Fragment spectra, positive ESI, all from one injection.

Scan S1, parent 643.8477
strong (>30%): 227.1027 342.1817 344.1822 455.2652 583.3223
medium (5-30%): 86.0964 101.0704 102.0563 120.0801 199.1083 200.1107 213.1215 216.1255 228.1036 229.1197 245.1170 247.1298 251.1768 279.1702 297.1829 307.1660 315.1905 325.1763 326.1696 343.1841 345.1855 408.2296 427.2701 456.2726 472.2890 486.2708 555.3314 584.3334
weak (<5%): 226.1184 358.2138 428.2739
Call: Fragments with one fitting formula: 120.0801 C8H10N+, 101.0704 C4H9N2O+, 86.0964 C5H12N+. Commonly read as 86.0964 (leucine or isoleucine immonium), though other structures fit. tR 180 s.

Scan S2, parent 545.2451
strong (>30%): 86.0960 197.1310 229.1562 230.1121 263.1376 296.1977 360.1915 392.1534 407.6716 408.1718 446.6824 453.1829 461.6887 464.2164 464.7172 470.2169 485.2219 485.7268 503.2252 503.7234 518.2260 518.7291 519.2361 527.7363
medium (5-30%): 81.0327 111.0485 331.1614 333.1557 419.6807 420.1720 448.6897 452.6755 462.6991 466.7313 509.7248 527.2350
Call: Losses from the precursor: H2O to 527.2350, C2H4O2 to 485.2219. Fragments with one fitting formula: 86.0960 C5H12N+. Commonly read as 86.0960 (leucine or isoleucine immonium), though other structures fit. tR 180 s.

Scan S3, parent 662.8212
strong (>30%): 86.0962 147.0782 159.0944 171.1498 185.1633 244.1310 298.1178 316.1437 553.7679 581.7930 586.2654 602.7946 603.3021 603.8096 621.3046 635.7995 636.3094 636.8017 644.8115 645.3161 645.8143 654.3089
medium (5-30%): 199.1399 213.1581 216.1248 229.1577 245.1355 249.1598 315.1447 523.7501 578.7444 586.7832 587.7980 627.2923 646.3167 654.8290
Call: Losses from the precursor: H2O to 644.8115. Fragments with one fitting formula: 171.1498 C9H19N2O+, 86.0962 C5H12N+. Commonly read as 86.0962 (leucine or isoleucine immonium), though other structures fit. tR 183 s.

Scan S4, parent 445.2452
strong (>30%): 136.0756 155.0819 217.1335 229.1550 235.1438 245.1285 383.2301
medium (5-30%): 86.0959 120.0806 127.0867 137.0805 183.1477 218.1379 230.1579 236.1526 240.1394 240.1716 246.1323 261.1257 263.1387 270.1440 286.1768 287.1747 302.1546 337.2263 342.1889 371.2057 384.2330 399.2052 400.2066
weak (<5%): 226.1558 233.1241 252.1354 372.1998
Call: Fragments with one fitting formula: 127.0867 C6H11N2O+, 120.0806 C8H10N+, 86.0959 C5H12N+. Candidate ion formulas, none certain: C23H33N4O5+ (86% of fragment height). tR 186 s.

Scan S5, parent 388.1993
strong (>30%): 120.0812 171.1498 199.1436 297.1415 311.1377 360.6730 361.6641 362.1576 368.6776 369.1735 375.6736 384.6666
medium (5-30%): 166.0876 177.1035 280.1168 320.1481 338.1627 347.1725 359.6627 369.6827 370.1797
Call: Fragments with one fitting formula: 171.1498 C9H19N2O+, 120.0812 C8H10N+. Commonly read as 120.0812 (phenylalanine immonium), though other structures fit. tR 187 s.

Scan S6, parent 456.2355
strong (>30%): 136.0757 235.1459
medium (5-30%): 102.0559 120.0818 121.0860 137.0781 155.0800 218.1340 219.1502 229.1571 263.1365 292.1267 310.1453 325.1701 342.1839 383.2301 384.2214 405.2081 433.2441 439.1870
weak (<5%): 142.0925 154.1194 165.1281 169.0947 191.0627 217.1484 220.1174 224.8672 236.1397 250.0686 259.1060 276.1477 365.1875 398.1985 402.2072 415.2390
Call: Fragments with one fitting formula: 121.0860 C5H13O3+, 102.0559 C4H8NO2+. tR 187 s.

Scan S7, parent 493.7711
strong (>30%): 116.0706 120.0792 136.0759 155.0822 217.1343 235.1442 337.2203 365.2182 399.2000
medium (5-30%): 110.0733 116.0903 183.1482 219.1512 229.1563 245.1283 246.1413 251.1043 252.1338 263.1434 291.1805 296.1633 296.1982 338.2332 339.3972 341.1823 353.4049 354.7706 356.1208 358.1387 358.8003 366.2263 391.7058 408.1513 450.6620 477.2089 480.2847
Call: Fragments with one fitting formula: 136.0759 C8H10NO+, 116.0706 C5H10NO2+. Commonly read as 136.0759 (tyrosine immonium), though other structures fit. tR 189 s.

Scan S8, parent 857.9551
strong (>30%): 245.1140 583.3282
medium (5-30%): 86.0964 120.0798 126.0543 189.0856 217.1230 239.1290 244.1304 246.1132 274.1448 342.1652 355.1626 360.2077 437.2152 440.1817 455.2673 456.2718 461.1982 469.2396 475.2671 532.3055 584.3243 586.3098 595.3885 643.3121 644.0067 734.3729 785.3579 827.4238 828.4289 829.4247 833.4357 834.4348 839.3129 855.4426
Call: Fragments with one fitting formula: 120.0798 C8H10N+, 86.0964 C5H12N+. tR 189 s.

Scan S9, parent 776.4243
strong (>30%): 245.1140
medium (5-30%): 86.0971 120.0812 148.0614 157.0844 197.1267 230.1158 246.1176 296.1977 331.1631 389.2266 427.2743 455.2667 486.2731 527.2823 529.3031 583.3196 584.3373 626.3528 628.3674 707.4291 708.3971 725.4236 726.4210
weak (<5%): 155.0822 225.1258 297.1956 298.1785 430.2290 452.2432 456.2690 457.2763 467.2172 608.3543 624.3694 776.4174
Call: Fragments with one fitting formula: 120.0812 C8H10N+, 86.0971 C5H12N+. tR 190 s.

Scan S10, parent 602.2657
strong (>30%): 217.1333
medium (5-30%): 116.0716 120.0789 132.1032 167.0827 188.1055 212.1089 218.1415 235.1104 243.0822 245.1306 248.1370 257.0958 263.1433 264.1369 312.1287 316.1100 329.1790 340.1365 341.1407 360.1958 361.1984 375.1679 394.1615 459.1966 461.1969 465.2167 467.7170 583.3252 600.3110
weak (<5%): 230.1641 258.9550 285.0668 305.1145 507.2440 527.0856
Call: Likely formula C29H39N5O7S ([M+H]+, ion C29H40N5O7S+). A better scan would help confirm this. Estimated probability 0.88. tR 191 s.
Peaks: 188.1055 C10H12N4+• | 217.1333 C13H17N2O+ | 218.1415 C13H18N2O+• | 230.1641 C14H20N3+ | 305.1145 C15H17N2O5+ | 316.1100 C16H18N3O2S+ | 340.1365 C20H22NO2S+ | 459.1966 C24H31N2O5S+ | 465.2167 C22H33N4O5S+
Structure candidates for C29H39N5O7S [M+H]+, most likely first: CSCCC(NC(=O)C1CCC(=O)N1)C(=O)N1CCCC1C(=O)NC(Cc1ccccc1)C(=O)N1CCCC1C(=O)O (in silico) 0.18 | something else 0.82

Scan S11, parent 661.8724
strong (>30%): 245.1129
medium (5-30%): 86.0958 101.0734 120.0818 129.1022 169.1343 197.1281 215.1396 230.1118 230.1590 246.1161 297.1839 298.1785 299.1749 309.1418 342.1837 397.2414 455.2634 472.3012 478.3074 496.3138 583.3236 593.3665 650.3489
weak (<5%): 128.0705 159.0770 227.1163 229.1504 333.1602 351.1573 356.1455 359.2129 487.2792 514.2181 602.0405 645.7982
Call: Fragments with one fitting formula: 169.1343 C9H17N2O+, 86.0958 C5H12N+. Commonly read as 86.0958 (leucine or isoleucine immonium), though other structures fit. tR 192 s.

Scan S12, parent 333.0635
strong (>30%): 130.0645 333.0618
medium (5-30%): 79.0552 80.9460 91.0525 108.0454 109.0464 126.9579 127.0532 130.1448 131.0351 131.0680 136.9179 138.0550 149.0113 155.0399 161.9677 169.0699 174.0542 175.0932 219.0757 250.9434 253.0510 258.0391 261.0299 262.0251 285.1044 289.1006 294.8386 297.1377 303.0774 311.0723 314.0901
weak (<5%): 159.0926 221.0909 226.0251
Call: [M+Na]+ of C12H14N4O4S; probably Sulfadimethoxine, COc1cc(NS(=O)(=O)c2ccc(N)cc2)nc(OC)n1 or a near isomer. Likely class: Benzene and substituted derivatives. Another ion of the same compound would help confirm this. Estimated probability 0.82. tR 203 s.
Peaks: 79.0552 C6H7+ | 108.0454 C6H6NO+ | 127.0532 C10H7+ | 130.0645 C9H8N+ | 138.0550 C7H8NO2+ | 155.0399 C7H9NOS+• | 159.0926 C10H11N2+ | 169.0699 C4H10N4NaO2+ | 174.0542 C10H8NO2+ | 219.0757 C11H11N2O3+ | 226.0251 C6H9N3NaO3S+ | 261.0299 C10H10N2NaO3S+ loss of C2H4N2O | 262.0251 C9H9N3NaO3S+ loss of C3H5NO | 333.0618 C12H14N4NaO4S+ precursor

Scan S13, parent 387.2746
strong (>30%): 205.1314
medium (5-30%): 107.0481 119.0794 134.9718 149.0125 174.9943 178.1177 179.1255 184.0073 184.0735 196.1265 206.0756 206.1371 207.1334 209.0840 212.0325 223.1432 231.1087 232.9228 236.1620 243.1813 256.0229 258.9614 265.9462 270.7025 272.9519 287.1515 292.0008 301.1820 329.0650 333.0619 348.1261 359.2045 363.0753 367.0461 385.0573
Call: Best ion formula, uncertain: C20H36N4NaO2+. A better scan would help confirm this. Estimated probability 0.74. tR 206 s.
Peaks: 184.0735 C10H11NNaO+ | 205.1314 C10H18N2NaO+ | 223.1432 C12H19N2O2+ | 236.1620 C12H23NNaO2+ | 243.1813 C11H23N4O2+

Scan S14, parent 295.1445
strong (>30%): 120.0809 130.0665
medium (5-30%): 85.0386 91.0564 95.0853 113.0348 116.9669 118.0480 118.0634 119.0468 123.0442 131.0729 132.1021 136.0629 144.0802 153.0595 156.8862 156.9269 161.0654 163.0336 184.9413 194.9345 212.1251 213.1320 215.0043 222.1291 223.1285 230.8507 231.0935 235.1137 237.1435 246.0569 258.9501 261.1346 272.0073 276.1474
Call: Best ion formula, uncertain: C18H19N2O2+. Estimated probability 0.77. tR 208 s.
Peaks: 85.0386 C3H5N2O+ | 95.0853 C7H11+ | 113.0348 C4H5N2O2+ | 120.0809 C8H10N+ | 123.0442 C7H7O2+ | 131.0729 C9H9N+• | 136.0629 C7H8N2O+• | 144.0802 C10H10N+

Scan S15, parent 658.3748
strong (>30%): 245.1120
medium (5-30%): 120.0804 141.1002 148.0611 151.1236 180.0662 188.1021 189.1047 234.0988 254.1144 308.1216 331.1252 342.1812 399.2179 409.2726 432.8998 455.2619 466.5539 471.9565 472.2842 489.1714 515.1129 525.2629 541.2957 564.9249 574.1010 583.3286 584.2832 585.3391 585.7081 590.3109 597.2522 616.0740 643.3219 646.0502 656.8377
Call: Losses from the precursor: C5H8 to 590.3109. Fragments with one fitting formula: 151.1236 C9H15N2+, 120.0804 C8H10N+. Commonly read as 120.0804 (phenylalanine immonium), though other structures fit. tR 214 s.

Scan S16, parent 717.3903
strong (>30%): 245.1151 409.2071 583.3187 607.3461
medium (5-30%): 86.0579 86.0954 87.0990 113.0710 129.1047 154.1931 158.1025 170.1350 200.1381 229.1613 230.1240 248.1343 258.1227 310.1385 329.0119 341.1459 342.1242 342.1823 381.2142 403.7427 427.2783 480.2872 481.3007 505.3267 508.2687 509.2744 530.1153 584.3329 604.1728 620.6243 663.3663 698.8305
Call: Fragments with one fitting formula: 113.0710 C5H9N2O+. tR 216 s.

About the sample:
Species: Cutibacterium acnes
Acquired on: maXis
Preparation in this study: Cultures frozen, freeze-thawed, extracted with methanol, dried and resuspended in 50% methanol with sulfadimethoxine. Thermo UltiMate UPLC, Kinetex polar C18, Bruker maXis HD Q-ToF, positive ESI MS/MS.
Sample: strain: Propionibacterium acnes HL005PA4; medium: reinforced clostridial medium with bile salts; time: 72 h anaerobic incubation; material: bacterial culture; extract: methanol; method: polar C18 reverse phase, positive ESI, maXis Q-ToF
Title: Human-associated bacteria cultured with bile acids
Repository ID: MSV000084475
